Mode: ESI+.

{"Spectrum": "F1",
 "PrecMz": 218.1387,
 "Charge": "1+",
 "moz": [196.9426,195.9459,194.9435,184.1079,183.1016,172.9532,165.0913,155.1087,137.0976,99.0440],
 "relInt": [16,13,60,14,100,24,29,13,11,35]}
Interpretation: Ion C10H20NO4+, likely [M+NH4]+ of C10H16O4; structure open. This scan alone may not settle the call. (p = 0.93). RT 1.5 min.
Peak assignments: 99.0440 C5H7O2+ loss of C5H13NO2; 165.0913 C10H13O2+ loss of 2 H2O + NH3; 183.1016 C10H15O3+ loss of H2O + NH3

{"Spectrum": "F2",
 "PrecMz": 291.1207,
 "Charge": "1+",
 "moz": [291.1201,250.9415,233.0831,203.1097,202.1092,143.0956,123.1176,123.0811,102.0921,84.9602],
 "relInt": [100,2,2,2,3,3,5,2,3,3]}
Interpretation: Best ion formula, uncertain: C14H20NaO5+. RT 2.4 min.

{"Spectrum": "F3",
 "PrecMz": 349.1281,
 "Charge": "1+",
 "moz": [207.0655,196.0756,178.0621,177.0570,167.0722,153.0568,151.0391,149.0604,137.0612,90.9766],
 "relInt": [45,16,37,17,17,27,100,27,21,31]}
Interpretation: Ion C18H21O7+, likely [M+H]+ of C18H20O7; structure open. (p = 0.90). RT 2.5 min.
Peak assignments: 149.0604 C9H9O2+; 151.0391 C8H7O3+ loss of C10H14O4; 178.0621 C10H10O3+•; 207.0655 C11H11O4+ loss of C7H10O3
Candidates for C18H20O7 [M+H]+, with the chance of each: 9% COc1cc(C(=O)C(CO)Oc2c(OC)cccc2OC)ccc1O (in silico); 3% COc1cc(C(=O)C(CO)Oc2ccc(CO)cc2OC)ccc1O (in silico); 88% something else

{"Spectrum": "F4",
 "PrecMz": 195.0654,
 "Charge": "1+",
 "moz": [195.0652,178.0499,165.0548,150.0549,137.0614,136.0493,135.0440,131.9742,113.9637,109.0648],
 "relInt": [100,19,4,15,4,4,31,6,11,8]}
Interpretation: Composition C10H11O4+; not identified further. RT 2.6 min.

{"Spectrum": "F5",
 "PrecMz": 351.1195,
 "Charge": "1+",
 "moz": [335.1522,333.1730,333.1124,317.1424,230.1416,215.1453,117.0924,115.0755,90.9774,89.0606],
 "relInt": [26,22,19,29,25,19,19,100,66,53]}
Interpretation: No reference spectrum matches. No confident formula. Fragments with one fitting formula: 115.0755 C6H11O2+. RT 2.8 min.

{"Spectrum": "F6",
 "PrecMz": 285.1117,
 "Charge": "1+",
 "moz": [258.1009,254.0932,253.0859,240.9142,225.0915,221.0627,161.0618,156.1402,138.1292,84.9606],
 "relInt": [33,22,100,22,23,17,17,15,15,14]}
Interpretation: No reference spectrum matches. No confident formula. Mass differences fit HCN to 258.1009, CH4O to 253.0859. RT 2.9 min.

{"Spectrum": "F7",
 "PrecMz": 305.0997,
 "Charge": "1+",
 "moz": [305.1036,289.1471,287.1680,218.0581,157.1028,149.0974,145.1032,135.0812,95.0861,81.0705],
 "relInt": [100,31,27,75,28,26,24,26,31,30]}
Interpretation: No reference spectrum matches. No confident formula. RT 2.9 min.

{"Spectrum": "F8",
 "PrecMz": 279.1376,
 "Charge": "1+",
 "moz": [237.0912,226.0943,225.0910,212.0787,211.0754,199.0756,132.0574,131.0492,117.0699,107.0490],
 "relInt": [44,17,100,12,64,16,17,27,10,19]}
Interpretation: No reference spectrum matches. Tentative formulas, best first: C19H19O2+, score 0.53. Under C19H19O2+: peaks explained: 237.0912 C16H13O2+, 225.0910 C15H13O2+, 211.0754 C14H11O2+, 199.0756 C13H11O2+, 131.0492 C9H7O+, 117.0699 C9H9+, 107.0490 C7H7O+. Mass differences fit C3H6 to 237.0912, C5H8 to 211.0754. RT 2.9 min.

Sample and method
Organism: Zea mays with Bacillus subtilis
Mass spectrometer: Q-Exactive
Preparation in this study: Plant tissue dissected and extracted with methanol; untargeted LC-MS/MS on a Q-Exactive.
Material: corn plant tissue
Treatment: Bacillus subtilis inoculation
Extract: methanol
Data set: Corn-Bacillus Interaction V
Keywords: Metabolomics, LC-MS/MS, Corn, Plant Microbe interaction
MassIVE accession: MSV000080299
